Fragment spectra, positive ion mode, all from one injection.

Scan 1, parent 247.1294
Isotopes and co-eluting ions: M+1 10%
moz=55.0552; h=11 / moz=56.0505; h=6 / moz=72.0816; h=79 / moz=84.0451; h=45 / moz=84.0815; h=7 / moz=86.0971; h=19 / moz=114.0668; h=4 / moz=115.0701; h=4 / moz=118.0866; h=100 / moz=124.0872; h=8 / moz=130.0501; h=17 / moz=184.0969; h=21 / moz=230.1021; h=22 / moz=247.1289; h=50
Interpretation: [M+H]+ of C10H18N2O5; best candidate, uncertain: gamma-glutamylvaline, CC(C)C(NC(=O)CCC(N)C(=O)O)C(=O)O. Likely class: Carboxylic acids and derivatives. Confidence 0.70. tR 582 s.
Assigned peaks: 247.1289 = C10H19N2O5+ (precursor); 230.1021 = C10H16NO5+ loss of NH3; 184.0969 = C9H14NO3+ loss of CH5NO2; 130.0501 = C5H8NO3+ loss of C5H11NO2; 118.0866 = C5H12NO2+ loss of C5H7NO3; 86.0971 = C5H12N+ loss of C5H7NO5; 84.0815 = C5H10N+ loss of C5H9NO5; 84.0451 = C4H6NO+ loss of C6H13NO4; 72.0816 = C4H10N+ loss of C6H9NO5; 56.0505 = C3H6N+ loss of C7H13NO5; 55.0552 = C4H7+ loss of C6H12N2O5
Possible structures for C10H18N2O5 [M+H]+ (probability): gamma-glutamylvaline, CC(C)C(NC(=O)CCC(N)C(=O)O)C(=O)O (70%); 2-amino-5-[[(1S)-1-carboxybutyl]amino]-5-oxopentanoic acid, CCCC(NC(=O)CCC(N)C(=O)O)C(=O)O (4%); other (26%)

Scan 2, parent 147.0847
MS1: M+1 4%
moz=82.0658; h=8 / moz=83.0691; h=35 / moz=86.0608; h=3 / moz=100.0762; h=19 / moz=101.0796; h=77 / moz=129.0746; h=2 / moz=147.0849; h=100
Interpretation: Ion formula C6H12NO3+; adduct and structure open. What was isolated is the M+1 isotope of that ion. tR 545 s.

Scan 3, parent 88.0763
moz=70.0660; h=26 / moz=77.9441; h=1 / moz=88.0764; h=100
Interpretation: Ion formula C4H10NO+; adduct and structure open. Confidence 1.00. tR 485 s.
Assigned peaks: 88.0764 = C4H10NO+ (precursor); 70.0660 = C4H8N+ loss of H2O

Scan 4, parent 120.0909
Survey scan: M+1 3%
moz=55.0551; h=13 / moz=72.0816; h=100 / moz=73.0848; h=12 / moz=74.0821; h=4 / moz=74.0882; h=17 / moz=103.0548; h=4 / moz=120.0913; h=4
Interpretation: By mass alone: 72.0816 C4H10N+, 55.0551 C4H7+. tR 541 s.

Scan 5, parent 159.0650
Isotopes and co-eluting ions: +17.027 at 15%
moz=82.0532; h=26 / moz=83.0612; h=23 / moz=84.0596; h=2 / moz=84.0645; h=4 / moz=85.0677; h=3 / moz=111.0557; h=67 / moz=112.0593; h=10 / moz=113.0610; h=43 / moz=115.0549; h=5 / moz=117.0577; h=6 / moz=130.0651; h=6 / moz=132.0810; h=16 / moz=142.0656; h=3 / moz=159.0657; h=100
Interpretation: By mass alone: 111.0557 C5H7N2O+, 83.0612 C4H7N2+. tR 504 s.

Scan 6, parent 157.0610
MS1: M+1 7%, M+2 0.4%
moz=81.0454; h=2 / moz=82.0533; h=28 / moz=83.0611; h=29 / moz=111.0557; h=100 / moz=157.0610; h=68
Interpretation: [M+H]+ of C6H8N2O3, probably O=C(O)C(O)Cc1c[nH]cn1. Likely class: Azoles. Confidence 0.81. tR 502 s.
Assigned peaks: 157.0610 = C6H9N2O3+ (precursor); 111.0557 = C5H7N2O+ loss of CH2O2; 83.0611 = C4H7N2+ loss of C2H2O3
Possible structures for C6H8N2O3 [M+H]+ (probability): O=C(O)C(O)Cc1c[nH]cn1 (81%); other (19%)

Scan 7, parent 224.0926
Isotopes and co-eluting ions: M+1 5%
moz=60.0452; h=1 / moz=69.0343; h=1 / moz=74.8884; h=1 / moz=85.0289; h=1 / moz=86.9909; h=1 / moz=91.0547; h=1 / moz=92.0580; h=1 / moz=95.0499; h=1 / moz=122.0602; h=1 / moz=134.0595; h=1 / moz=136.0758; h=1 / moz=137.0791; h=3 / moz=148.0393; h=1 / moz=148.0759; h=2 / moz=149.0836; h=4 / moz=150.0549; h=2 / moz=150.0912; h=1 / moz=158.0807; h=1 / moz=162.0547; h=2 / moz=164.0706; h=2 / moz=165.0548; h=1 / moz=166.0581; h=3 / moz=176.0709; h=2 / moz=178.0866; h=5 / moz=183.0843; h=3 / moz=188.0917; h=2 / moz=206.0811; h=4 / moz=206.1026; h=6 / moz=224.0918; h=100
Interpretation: Tentative composition C11H14NO4+. Confidence 0.83. tR 569 s.
Assigned peaks: 224.0918 = C11H14NO4+ (precursor); 206.0811 = C11H12NO3+ loss of H2O; 178.0866 = C10H12NO2+ loss of CH2O2; 176.0709 = C10H10NO2+ loss of CH4O2; 165.0548 = C9H9O3+ loss of C2H5NO; 164.0706 = C9H10NO2+ loss of C2H4O2; 162.0547 = C9H8NO2+ loss of C2H6O2; 158.0807 = C7H12NO3+ loss of C4H2O; 150.0912 = C9H12NO+ loss of C2H2O3; 150.0549 = C8H8NO2+ loss of C3H6O2; 149.0836 = C9H11NO+•; 148.0759 = C9H10NO+ loss of C2H4O3; 148.0393 = C8H6NO2+ loss of C3H8O2; 136.0758 = C8H10NO+ loss of C3H4O3; 134.0595 = C8H8NO+ loss of C3H6O3; 122.0602 = C7H8NO+ loss of C4H6O3; 95.0499 = C6H7O+ loss of C5H7NO3; 91.0547 = C7H7+ loss of C4H7NO4; 85.0289 = C4H5O2+ loss of C7H9NO2; 69.0343 = C4H5O+ loss of C7H9NO3; 60.0452 = C2H6NO+ loss of C9H8O3

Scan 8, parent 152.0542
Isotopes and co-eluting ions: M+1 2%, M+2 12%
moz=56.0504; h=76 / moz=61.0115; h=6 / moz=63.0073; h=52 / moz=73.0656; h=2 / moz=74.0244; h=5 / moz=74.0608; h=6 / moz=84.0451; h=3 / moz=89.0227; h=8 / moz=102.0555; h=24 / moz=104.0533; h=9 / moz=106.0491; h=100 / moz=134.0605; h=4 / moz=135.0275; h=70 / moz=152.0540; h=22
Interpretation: Losses from the precursor: NH3 to 135.0275, CH2O2 to 106.0491. By mass alone: 106.0491 C3H8NO3+, 102.0555 C4H8NO2+, 89.0227 C3H5O3+, 74.0608 C3H8NO+. tR 491 s.

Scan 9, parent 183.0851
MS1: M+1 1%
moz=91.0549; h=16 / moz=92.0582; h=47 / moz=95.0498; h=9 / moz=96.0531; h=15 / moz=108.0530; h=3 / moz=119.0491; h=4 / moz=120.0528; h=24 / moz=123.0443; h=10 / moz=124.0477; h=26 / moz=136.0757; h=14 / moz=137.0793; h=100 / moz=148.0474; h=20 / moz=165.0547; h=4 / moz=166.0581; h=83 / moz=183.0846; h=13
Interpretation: Ion formula C9H12NO3+; adduct and structure open. What was isolated is the M+1 isotope of that ion. tR 569 s.

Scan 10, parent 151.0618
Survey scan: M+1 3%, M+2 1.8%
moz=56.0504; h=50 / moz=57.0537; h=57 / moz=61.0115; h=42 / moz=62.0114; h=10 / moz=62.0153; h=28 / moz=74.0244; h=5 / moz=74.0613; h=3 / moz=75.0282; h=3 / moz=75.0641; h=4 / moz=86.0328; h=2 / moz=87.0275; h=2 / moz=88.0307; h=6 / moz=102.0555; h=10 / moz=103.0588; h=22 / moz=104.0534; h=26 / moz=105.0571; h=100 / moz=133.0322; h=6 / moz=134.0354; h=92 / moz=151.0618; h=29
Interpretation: Ion formula C5H12NO2S+; adduct and structure open. What was isolated is the M+1 isotope of that ion. tR 491 s.

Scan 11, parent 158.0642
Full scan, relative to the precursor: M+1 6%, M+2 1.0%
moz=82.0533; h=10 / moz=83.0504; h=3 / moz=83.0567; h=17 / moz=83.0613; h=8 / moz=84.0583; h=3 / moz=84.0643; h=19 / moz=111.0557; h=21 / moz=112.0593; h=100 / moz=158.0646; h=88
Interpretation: Ion formula C6H9N2O3+; adduct and structure open. What was isolated is the M+1 isotope of that ion. tR 503 s.

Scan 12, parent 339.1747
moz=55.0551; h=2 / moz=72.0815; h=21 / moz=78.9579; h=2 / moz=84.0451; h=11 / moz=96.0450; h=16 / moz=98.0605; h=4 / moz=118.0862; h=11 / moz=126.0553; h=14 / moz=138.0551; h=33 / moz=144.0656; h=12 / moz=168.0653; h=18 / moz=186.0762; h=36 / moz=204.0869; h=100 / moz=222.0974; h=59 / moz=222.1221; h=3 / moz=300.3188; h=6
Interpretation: By mass alone: 144.0656 C6H10NO3+, 118.0862 C5H12NO2+, 96.0450 C5H6NO+, 84.0451 C4H6NO+, 72.0815 C4H10N+. tR 544 s.

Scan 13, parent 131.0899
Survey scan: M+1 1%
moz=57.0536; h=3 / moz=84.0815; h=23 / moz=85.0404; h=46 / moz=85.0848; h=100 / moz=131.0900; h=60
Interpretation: Ion formula C6H12NO2+; adduct and structure open. What was isolated is the M+1 isotope of that ion. tR 535 s.

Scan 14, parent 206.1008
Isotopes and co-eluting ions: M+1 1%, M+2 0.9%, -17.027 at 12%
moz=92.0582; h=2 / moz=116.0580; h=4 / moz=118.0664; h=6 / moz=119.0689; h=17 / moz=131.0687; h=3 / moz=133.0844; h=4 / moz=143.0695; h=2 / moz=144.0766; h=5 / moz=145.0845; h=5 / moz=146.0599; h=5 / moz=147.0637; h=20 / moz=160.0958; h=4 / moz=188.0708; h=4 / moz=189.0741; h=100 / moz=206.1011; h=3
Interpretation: Ion formula C11H13N2O2+; adduct and structure open. What was isolated is the M+1 isotope of that ion. tR 495 s.

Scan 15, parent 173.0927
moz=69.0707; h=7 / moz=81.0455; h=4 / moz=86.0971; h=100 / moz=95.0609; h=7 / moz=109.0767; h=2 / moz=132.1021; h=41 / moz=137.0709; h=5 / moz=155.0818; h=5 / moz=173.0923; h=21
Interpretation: [M+H]+ of C7H12N2O3; best candidate, uncertain: 4-(1H-imidazol-5-yl)butane-1,2,3-triol, OCC(O)C(O)Cc1cnc[nH]1. Confidence 0.56. tR 474 s.
Assigned peaks: 173.0923 = C7H13N2O3+ (precursor); 155.0818 = C7H11N2O2+ loss of H2O; 137.0709 = C7H9N2O+ loss of 2 H2O; 95.0609 = C5H7N2+ loss of C2H6O3; 86.0971 = C5H12N+ loss of C2HNO3; 81.0455 = C4H5N2+ loss of C3H8O3; 69.0707 = C5H9+ loss of C2H4N2O3
Possible structures for C7H12N2O3 [M+H]+ (probability): 4-(1H-imidazol-5-yl)butane-1,2,3-triol, OCC(O)C(O)Cc1cnc[nH]1 (56%); other (44%)

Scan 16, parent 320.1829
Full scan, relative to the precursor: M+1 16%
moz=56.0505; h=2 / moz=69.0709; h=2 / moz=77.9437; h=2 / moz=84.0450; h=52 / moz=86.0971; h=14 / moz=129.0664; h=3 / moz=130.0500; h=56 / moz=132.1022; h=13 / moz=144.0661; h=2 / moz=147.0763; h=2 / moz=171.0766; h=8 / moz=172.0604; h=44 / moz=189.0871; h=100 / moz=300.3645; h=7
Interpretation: By mass alone: 171.0766 C7H11N2O3+, 130.0500 C5H8NO3+, 86.0971 C5H12N+, 84.0450 C4H6NO+. Possible markers: 84.0450 (glutamate or glutamine fragment). tR 482 s.

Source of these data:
Sample origin: Homo sapiens
Mass spectrometer: Thermo Q Exactive HF hybrid Orbitrap
Clinical group: peanut allergic
Time: infancy
Material: feces
This injection: allergic infant: Allergic infant; chromatography: HILIC; SeQuant ZIC-pHILIC (150 x 2.1 mm,5um)
Data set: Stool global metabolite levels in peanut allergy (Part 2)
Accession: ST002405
